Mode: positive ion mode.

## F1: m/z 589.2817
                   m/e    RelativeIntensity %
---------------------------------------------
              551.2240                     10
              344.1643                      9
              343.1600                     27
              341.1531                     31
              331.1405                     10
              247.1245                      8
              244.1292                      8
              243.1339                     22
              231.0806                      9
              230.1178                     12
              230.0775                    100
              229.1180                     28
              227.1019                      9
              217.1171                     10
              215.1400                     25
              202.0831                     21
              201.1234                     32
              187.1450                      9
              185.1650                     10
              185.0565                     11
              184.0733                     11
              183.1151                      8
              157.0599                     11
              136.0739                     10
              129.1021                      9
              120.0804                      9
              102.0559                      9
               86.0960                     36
By mass alone: 120.0804 C8H10N+, 102.0559 C4H8NO2+, 86.0960 C5H12N+. Formula: undetermined. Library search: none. Eluted at 210 s.

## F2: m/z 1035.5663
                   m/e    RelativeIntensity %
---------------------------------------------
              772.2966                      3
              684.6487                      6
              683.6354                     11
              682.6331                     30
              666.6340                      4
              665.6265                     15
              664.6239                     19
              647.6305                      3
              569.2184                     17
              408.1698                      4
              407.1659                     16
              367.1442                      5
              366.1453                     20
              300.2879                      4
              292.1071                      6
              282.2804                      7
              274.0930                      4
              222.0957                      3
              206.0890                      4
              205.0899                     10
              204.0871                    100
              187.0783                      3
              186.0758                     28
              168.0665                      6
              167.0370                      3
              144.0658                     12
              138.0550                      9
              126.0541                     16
By mass alone: 168.0665 C8H10NO3+, 144.0658 C6H10NO3+. Formula: undetermined. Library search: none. Eluted at 519 s.

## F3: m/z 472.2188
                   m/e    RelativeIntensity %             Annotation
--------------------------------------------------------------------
              385.1861                     23          C20H25N4O4+
              303.1550                     22
              302.1496                    100          C16H20N3O3+
              256.1444                      9           C15H18N3O+
              229.1537                     20
              215.1416                     18           C13H17N3+•
              213.1615                      8
              205.0964                     17
              201.1259                     13           C12H15N3+•
              200.1405                     12           C9H18N3O2+
              199.1827                      8
              188.0710                     21           C11H10NO2+
              185.1670                     11
              181.0966                     21           C9H13N2O2+
              175.1182                     10
              173.0919                      9           C7H13N2O3+
              171.0764                     58           C7H11N2O3+
              159.0919                     11            C10H11N2+
              157.1342                     10            C8H17N2O+
              156.0768                     11           C6H10N3O2+
              154.1055                      7
              153.1029                     52            C8H13N2O+
              143.1207                      9
              143.0810                     64           C6H11N2O2+
              136.0748                     11             C6H8N4+•
              120.0818                      9              C8H10N+
              116.0707                     11            C5H10NO2+
               86.0975                     39              C5H12N+
Tentative composition C23H30N5O6+. Eluted at 224 s.
Candidates for C23H29N5O6 [M+H]+, with the chance of each: NCC(=O)N1CC(O)CC1C(=O)N1CCCC1C(=O)NC(Cc1c[nH]c2ccccc12)C(=O)O (in silico) 12%; something else 88%

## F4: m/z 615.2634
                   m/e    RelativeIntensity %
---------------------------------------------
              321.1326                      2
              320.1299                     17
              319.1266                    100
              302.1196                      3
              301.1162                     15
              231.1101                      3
Likely formula C14H20N2O5 ([2M+Na]+, ion C28H40N4NaO10+). This ion alone may not settle the call. Eluted at 222 s.

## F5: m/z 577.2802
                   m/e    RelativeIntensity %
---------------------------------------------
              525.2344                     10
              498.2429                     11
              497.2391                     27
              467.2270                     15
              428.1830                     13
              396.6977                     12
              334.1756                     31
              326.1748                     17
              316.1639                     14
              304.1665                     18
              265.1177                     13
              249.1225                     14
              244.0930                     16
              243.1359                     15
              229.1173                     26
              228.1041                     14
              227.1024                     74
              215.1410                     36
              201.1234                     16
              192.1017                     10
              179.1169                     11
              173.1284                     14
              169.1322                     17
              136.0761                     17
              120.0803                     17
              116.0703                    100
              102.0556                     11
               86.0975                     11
By mass alone: 136.0761 C8H10NO+, 120.0803 C8H10N+, 116.0703 C5H10NO2+, 102.0556 C4H8NO2+. Formula: undetermined. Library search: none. Eluted at 202 s.

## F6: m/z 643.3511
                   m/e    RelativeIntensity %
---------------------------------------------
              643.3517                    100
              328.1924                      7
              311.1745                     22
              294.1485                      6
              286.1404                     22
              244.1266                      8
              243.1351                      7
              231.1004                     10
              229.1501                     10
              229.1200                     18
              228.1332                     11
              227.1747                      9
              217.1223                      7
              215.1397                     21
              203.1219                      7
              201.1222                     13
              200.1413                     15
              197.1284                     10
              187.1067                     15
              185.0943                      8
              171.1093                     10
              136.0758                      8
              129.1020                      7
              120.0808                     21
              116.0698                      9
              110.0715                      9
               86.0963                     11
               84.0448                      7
By mass alone: 136.0758 C8H10NO+, 120.0808 C8H10N+, 110.0715 C5H8N3+, 86.0963 C5H12N+, 84.0448 C4H6NO+. Formula: undetermined. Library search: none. Eluted at 236 s.

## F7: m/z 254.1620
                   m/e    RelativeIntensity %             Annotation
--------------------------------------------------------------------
              254.1619                      7 C11H20N5O2+ precursor
              196.1153                     13
              195.1131                    100          C10H15N2O2+
              194.1294                      6           C10H16N3O+
              168.1190                      6
              167.1180                     30            C9H15N2O+
              166.1277                      4
              164.0666                      4
              138.0494                      4
              137.0464                     93             C5H5N4O+
              136.0726                     16
              136.0640                     13            C7H8N2O+•
              125.0710                     20             C6H9N2O+
              121.0837                      6
              120.0810                     24              C8H10N+
              119.0331                      5
              110.0719                      7              C5H8N3+
               98.0610                      7              C5H8NO+
               84.0811                      5              C5H10N+
Likely formula C11H19N5O2 ([M+H]+, ion C11H20N5O2+). A better scan would help confirm this. Eluted at 64 s.
Candidates for C11H19N5O2 [M+H]+, with the chance of each: Verpacamide A, NC(N)=NCCCC1NC(=O)C2CCCN2C1=O 41%; something else 59%

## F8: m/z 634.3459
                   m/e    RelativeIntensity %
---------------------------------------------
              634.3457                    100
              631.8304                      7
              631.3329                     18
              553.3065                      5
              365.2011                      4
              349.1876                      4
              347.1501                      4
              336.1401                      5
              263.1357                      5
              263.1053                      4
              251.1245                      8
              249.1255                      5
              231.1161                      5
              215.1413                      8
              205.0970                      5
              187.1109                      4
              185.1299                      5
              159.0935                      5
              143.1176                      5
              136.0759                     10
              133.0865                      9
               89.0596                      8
By mass alone: 136.0759 C8H10NO+, 133.0865 C6H13O3+, 89.0596 C4H9O2+. Formula: undetermined. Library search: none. Eluted at 257 s.

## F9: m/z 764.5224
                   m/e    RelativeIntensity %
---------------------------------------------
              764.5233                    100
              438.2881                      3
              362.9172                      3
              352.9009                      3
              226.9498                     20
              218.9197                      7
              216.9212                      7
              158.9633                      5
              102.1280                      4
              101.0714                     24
By mass alone: 102.1280 C6H16N+, 101.0714 C4H9N2O+. Formula: undetermined. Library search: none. Eluted at 702 s.

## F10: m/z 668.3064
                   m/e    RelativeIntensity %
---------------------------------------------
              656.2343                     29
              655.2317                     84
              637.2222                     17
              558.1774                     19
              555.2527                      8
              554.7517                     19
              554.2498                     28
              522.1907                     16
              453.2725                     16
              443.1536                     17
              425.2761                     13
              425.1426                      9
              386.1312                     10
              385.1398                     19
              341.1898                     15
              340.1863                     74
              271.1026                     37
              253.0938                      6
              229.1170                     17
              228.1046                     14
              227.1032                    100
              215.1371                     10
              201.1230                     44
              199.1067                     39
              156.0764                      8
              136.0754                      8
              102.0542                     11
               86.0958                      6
By mass alone: 156.0764 C6H10N3O2+, 86.0958 C5H12N+. Formula: undetermined. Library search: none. Eluted at 218 s.

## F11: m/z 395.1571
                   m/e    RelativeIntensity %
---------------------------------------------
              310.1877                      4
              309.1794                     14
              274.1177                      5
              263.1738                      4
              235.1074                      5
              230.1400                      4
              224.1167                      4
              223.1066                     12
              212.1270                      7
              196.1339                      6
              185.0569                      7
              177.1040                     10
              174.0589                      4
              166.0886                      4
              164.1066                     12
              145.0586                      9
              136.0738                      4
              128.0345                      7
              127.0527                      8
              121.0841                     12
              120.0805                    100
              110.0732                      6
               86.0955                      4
By mass alone: 128.0345 C5H6NO3+, 120.0805 C8H10N+. Formula: undetermined. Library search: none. Eluted at 172 s.

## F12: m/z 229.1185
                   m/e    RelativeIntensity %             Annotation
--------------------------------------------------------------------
              170.0799                      6
              143.0919                     10
              142.0862                    100            C7H12NO2+
              124.0731                      6
              114.0912                      5             C6H12NO+
              114.0559                     11             C5H8NO2+
              113.0347                      7            C4H5N2O2+
              110.0736                      8
               96.0807                      6              C6H10N+
               91.0547                      7                C7H7+
               84.0433                      5
Likely formula C10H16N2O4 ([M+H]+, ion C10H17N2O4+). Eluted at 51 s.

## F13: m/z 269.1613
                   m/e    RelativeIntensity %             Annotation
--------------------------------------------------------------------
              223.1544                      3
              180.1083                      2
              178.1352                      5
              176.1106                      4
              166.0974                     12            C8H12N3O+
              164.0816                      2
              156.0772                      7           C6H10N3O2+
              152.0564                      2
              138.0480                      3
              137.0461                     20             C5H5N4O+
              136.0618                     48
              121.0401                      3
              116.0705                      3
              114.0650                      3
              111.0756                      6
              110.0713                    100              C5H8N3+
               95.0606                      3
               93.0446                      6              C5H5N2+
               83.0601                      4
Likely formula C12H20N4O3 ([M+H]+, ion C12H21N4O3+). Likely class: Carboxylic acids and derivatives. Eluted at 45 s.

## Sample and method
Species: Kyphosus
Acquired on: maXis
Extract: 50% MeOH/H2O
Material: gut digesta
Gut section: midgut 2
Method: polar C18, ESI positive, DDA, maXis HD
Project: Fishgut Samples from Kona June 2019
